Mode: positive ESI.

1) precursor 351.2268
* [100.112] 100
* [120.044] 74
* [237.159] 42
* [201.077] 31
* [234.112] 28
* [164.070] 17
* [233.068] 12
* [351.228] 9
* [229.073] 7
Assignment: Best ion formula, uncertain: C19H31N2O4+. Estimated probability 0.59. Retention 5.3 min.
Fragment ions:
  m/z 100.112 C6H14N+
  m/z 164.070 C9H10NO2+ (C10H21NO2 lost)
  m/z 234.112 C13H16NO3+ (C6H15NO lost)
  m/z 237.159 C13H21N2O2+ (C6H10O2 lost)
  m/z 351.228 precursor
Ranked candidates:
  CCN(CC)CCOCCOCCOCCOC(=O)c1ccc(N)cc1 as [M+H-H2O]+ (0.19)
  CCCCOc1cc(NC(C)=O)ccc1C(=O)OCCN(CC)CC as [M+H]+ (in silico) (0.03)
  none of these (0.78)

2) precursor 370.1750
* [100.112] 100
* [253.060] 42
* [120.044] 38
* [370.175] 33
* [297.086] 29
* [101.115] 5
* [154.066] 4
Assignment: Best ion formula, uncertain: C20H24N3O4+. Estimated probability 0.65. Retention 5.3 min.
Fragment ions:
  m/z 100.112 C6H14N+
  m/z 253.060 C14H9N2O3+ (C6H15NO lost)
  m/z 297.086 C16H13N2O4+ (C4H11N lost)
  m/z 370.175 precursor

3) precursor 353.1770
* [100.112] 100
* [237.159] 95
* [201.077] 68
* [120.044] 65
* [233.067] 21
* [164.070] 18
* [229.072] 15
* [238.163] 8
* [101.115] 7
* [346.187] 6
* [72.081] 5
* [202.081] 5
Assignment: Fragments with one fitting formula: 100.112 C6H14N+, 72.081 C4H10N+. Retention 5.3 min.

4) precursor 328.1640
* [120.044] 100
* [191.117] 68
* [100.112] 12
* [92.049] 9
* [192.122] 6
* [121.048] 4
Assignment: Formula candidates: C18H22N3O3+ (score 0.89, explains 83%). If right, neutral C18H21N3O3, [M+H]+. If C18H22N3O3+: fragments: 191.117 C11H15N2O+, 100.112 C6H14N+, 92.049 C6H6N+. Retention 5.3 min.

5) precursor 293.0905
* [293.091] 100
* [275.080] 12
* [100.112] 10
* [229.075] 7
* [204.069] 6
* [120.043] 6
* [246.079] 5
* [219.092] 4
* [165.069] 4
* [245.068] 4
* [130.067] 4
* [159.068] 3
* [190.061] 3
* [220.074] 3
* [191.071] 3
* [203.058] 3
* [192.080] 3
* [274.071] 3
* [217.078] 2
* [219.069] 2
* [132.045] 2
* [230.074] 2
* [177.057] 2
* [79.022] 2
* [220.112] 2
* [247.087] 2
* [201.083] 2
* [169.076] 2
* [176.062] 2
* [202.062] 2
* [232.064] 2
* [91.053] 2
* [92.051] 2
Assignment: C17H13N2O3+; most likely C17H12N2O3 as [M+H]+. No structure assigned. Estimated probability 0.89. Retention 5.3 min.
Fragment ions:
  m/z 91.053 C7H7+
  m/z 165.069 C13H9+ (C4H4N2O3 lost)
  m/z 192.080 C14H10N+ (C3H3NO3 lost)
  m/z 219.092 C15H11N2+ (C2H2O3 lost)
  m/z 220.074 C15H10NO+ (C2H3NO2 lost)
  m/z 229.075 C16H9N2+ (CH2O2 + H2O lost)
  m/z 245.068 C16H9N2O+ (CH4O2 lost)
  m/z 247.087 C16H11N2O+ (CH2O2 lost)
  m/z 275.080 C17H11N2O2+ (H2O lost)
  m/z 293.091 precursor

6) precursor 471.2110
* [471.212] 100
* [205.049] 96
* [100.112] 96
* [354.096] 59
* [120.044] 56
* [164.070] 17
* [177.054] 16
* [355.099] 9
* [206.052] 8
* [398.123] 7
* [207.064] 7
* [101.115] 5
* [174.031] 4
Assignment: Fragments with one fitting formula: 100.112 C6H14N+. Formula candidates: C25H31N2O7+ (score 0.20, explains 90%). Retention 5.3 min.

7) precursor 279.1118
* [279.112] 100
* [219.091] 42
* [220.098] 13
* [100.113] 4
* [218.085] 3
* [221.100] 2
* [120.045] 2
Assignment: C17H15N2O2+; most likely C17H14N2O2 as [M+H]+. No structure assigned. Estimated probability 0.77. Retention 5.3 min.
Fragment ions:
  m/z 219.091 C15H11N2+ (C2H4O2 lost)
  m/z 279.112 precursor

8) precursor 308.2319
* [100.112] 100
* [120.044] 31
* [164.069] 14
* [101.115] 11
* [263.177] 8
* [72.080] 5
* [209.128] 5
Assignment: [M+H]+ of C17H29N3O2, probably amoxecaine, CCN(CC)CCN(CC)CCOC(=O)c1ccc(N)cc1. Class: Benzene and substituted derivatives. Estimated probability 0.72. Retention 5.3 min.
Fragment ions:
  m/z 72.080 C4H10N+ (piece *N(CC)CC)
  m/z 100.112 C6H14N+
  m/z 164.069 C9H10NO2+ (piece *CCOC(=O)c1ccc(N)cc1)
  m/z 209.128 C11H17N2O2+ (C6H13N lost)
Ranked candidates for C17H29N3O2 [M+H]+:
  amoxecaine, CCN(CC)CCN(CC)CCOC(=O)c1ccc(N)cc1 (0.72)
  none of these (0.28)

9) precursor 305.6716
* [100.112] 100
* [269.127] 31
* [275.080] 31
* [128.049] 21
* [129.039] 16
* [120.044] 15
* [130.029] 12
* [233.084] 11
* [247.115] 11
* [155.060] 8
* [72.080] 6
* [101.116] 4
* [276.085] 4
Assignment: Fragments with one fitting formula: 100.112 C6H14N+, 72.080 C4H10N+. Retention 5.4 min.

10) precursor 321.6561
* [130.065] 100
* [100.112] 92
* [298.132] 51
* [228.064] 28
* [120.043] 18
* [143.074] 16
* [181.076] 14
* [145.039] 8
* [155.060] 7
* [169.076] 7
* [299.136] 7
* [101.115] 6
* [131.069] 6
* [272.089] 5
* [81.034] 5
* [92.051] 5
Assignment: Fragments with one fitting formula: 100.112 C6H14N+. Retention 5.4 min.

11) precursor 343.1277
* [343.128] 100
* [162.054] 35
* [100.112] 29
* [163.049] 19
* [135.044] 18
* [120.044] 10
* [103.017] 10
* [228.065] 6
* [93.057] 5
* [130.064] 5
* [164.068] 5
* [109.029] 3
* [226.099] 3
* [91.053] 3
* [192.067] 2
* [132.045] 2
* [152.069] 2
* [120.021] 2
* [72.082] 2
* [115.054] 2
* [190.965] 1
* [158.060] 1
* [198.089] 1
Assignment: Fragments with one fitting formula: 130.064 C9H8N+, 115.054 C9H7+, 100.112 C6H14N+. Formula candidates: C18H19N2O5+ (score 0.44, explains 86%). Retention 5.4 min.

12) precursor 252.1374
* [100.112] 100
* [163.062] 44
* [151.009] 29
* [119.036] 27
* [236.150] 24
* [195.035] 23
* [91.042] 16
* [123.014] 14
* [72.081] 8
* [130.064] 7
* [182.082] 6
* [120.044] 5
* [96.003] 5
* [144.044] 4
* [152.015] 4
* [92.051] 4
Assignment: Fragments with one fitting formula: 130.064 C9H8N+, 100.112 C6H14N+, 72.081 C4H10N+. Retention 5.5 min.

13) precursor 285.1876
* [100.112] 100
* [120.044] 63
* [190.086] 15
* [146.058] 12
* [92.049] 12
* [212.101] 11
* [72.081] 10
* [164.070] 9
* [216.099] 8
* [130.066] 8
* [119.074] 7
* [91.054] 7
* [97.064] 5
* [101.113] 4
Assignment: Fragments with one fitting formula: 100.112 C6H14N+, 72.081 C4H10N+. Retention 5.5 min.

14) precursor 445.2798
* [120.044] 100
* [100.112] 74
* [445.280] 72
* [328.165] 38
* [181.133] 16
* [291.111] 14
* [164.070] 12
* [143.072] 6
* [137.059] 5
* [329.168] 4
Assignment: Fragments with one fitting formula: 100.112 C6H14N+. Formula candidates: C22H42N2O5P+ (score 0.26, explains 79%). Retention 5.5 min.

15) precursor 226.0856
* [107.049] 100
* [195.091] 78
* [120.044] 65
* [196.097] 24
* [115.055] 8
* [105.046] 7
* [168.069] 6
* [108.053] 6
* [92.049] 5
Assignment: C14H12NO2+; most likely C14H11NO2 as [M+H]+. No structure assigned. Estimated probability 0.78. Retention 5.6 min.
Fragment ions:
  m/z 92.049 C6H6N+ (C8H6O2 lost)
  m/z 107.049 C7H7O+ (C7H5NO lost)
  m/z 115.055 C9H7+ (C5H5NO2 lost)
Ranked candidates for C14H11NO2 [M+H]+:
  4-[(4-hydroxyphenyl)methoxy]benzonitrile, N#Cc1ccc(OCc2ccc(O)cc2)cc1 (0.12)
  3-phenyl-3,4-dihydro-2H-1,3-benzoxazin-2-one, O=C1Oc2ccccc2CN1c1ccccc1 (0.08)
  none of these (0.80)

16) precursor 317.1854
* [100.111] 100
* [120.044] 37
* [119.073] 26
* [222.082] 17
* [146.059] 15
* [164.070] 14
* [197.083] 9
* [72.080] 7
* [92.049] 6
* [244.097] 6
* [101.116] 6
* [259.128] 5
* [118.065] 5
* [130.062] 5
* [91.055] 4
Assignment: Fragments with one fitting formula: 100.111 C6H14N+, 92.049 C6H6N+, 72.080 C4H10N+. Formula candidates: C18H25N2O3+ (score 0.25, explains 76%). Retention 5.6 min.

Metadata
Acquired on: ESI-qQTOF Impact II
Run type: medium control
Medium: A1 medium
Title: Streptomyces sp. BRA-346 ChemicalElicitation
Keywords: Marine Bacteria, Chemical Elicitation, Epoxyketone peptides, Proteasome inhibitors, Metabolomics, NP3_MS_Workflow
